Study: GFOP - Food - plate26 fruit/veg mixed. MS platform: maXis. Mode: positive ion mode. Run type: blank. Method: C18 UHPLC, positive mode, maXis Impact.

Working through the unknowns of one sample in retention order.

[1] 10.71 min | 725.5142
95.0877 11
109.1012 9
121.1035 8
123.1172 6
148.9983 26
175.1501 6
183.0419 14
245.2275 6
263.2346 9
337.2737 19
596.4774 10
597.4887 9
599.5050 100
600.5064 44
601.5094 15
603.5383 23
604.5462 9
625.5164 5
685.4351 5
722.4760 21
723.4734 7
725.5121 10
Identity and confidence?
[M+H]+ of C41H73O8P; a weak lead is CCCCCC=CCC=CCCCCCCCC(=O)OCC(COP(=O)(O)OCC)OC(=O)CCCCCCCC=CCC=CCCCCC or something close to it. Likely class: Glycerophospholipids.
Possible structures for C41H73O8P [M+H]+ (probability): 0.58 CCCCCC=CCC=CCCCCCCCC(=O)OCC(COP(=O)(O)OCC)OC(=O)CCCCCCCC=CCC=CCCCCC; 0.15 CCC=CCC=CCC=CCCCCCCCCCC(=O)OC(COC(=O)CCCCCCCC=CCCCCCC)COP(=O)(O)OCC; 0.27 not listed
Peaks: 109.1012 = C8H13+; 123.1172 = C9H15+; 148.9983 = C4H6O4P+; 245.2275 = C18H29+; 263.2346 = C18H31O+; 337.2737 = C21H37O3+; 599.5050 = C39H67O4+; 603.5383 = C39H71O4+; 625.5164 = C41H69O4+ (loss of H5O4P); 725.5121 = precursor

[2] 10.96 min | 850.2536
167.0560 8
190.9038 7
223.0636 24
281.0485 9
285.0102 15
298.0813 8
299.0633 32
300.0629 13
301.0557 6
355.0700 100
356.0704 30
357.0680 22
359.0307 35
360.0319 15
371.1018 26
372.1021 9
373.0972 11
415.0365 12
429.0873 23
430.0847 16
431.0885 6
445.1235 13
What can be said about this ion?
Likely siloxane background ion.

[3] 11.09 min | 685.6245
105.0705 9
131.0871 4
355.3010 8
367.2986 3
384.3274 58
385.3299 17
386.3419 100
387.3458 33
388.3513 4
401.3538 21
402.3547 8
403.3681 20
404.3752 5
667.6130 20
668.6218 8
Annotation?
Tentative composition C44H81N2O3+.
Possible structures for C44H80N2O3 [M+H]+ (probability): 0.26 CCCCCCCCCCCCCCCCCC(=O)NCc1cccc(CNC(=O)CCCCCCCCCCC(O)CCCCCC)c1; 0.74 not listed
Peaks: 105.0705 = C8H9+; 355.3010 = C25H39O+; 384.3274 = C26H42NO+; 386.3419 = C26H44NO+; 401.3538 = C26H45N2O+; 403.3681 = C26H47N2O+; 667.6130 = C44H79N2O2+ (loss of H2O)

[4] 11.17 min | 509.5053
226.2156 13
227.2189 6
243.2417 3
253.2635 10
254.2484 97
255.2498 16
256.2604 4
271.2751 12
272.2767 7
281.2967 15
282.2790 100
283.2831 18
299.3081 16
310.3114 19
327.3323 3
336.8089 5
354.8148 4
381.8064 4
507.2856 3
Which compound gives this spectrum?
[M+H]+ of C32H64N2O2; a weak lead is N-[2-(tetradecanoylamino)ethyl]hexadecanamide, CCCCCCCCCCCCCCCC(=O)NCCNC(=O)CCCCCCCCCCCCC or something close to it. Likely class: Fatty Acyls.
Possible structures for C32H64N2O2 [M+H]+ (probability): 0.50 N-[2-(tetradecanoylamino)ethyl]hexadecanamide, CCCCCCCCCCCCCCCC(=O)NCCNC(=O)CCCCCCCCCCCCC; 0.50 not listed
Peaks: 226.2156 = C14H28NO+; 253.2635 = C16H33N2+; 254.2484 = C16H32NO+; 271.2751 = C16H35N2O+; 281.2967 = C18H37N2+; 282.2790 = C18H36NO+; 310.3114 = C20H40NO+

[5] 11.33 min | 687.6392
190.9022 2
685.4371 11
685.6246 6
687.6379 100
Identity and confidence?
Ion formula C42H84N2NaO3+; adduct and structure open. Another ion of the same compound would help confirm this.

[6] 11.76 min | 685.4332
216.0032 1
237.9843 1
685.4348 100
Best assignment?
Ion formula C42H63NaO4P+; adduct and structure open. Another ion of the same compound would help confirm this.

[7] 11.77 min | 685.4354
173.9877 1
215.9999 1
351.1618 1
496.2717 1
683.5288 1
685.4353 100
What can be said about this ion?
Tentative composition C42H63NaO4P+. Another ion of the same compound would help confirm this.

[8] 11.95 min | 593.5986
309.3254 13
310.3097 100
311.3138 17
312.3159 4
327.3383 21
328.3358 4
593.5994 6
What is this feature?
[M+H]+ of C38H76N2O2; probably CCCCCCCCCCCCCCCCCC(=O)NCCNC(=O)CCCCCCCCCCCCCCCCC or a near isomer. Likely class: Fatty Acyls.
Possible structures for C38H76N2O2 [M+H]+ (probability): 0.75 CCCCCCCCCCCCCCCCCC(=O)NCCNC(=O)CCCCCCCCCCCCCCCCC; 0.25 not listed
Peaks: 309.3254 = C20H41N2+; 310.3097 = C20H40NO+; 327.3383 = C20H43N2O+; 593.5994 = precursor

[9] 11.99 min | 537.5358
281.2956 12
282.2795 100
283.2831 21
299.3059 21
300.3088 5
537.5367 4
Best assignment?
[M+H]+ of C34H68N2O2; a weak lead is N-[2-(hexadecanoylamino)ethyl]hexadecanamide, CCCCCCCCCCCCCCCC(=O)NCCNC(=O)CCCCCCCCCCCCCCC or something close to it. Likely class: Fatty Acyls.
Possible structures for C34H68N2O2 [M+H]+ (probability): 0.68 N-[2-(hexadecanoylamino)ethyl]hexadecanamide, CCCCCCCCCCCCCCCC(=O)NCCNC(=O)CCCCCCCCCCCCCCC; 0.32 not listed
Peaks: 281.2956 = C18H37N2+; 282.2795 = C18H36NO+; 299.3059 = C18H39N2O+; 537.5367 = precursor

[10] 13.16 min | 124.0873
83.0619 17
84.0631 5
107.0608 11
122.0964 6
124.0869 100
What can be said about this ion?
Ion formula C6H10N3+; adduct and structure open. This scan alone may not settle the call.

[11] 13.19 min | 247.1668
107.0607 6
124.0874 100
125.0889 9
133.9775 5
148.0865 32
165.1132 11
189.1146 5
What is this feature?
Tentative composition C12H19N6+.
Peaks: 107.0607 = C6H7N2+; 124.0874 = C6H10N3+; 148.0865 = C8H10N3+ (loss of C4H9N3); 165.1132 = C8H13N4+ (loss of C4H6N2); 189.1146 = C10H13N4+ (loss of C2H6N2)

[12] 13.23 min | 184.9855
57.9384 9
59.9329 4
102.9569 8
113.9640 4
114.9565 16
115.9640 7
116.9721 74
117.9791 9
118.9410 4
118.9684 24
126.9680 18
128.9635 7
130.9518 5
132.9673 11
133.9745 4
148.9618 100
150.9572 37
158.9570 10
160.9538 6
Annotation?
Likely inorganic or metal-containing ion.

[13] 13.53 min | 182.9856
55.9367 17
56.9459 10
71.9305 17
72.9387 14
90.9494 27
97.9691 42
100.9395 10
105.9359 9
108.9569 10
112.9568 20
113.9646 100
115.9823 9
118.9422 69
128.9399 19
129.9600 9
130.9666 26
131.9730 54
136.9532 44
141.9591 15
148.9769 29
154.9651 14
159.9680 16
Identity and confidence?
Likely inorganic or metal-containing ion.
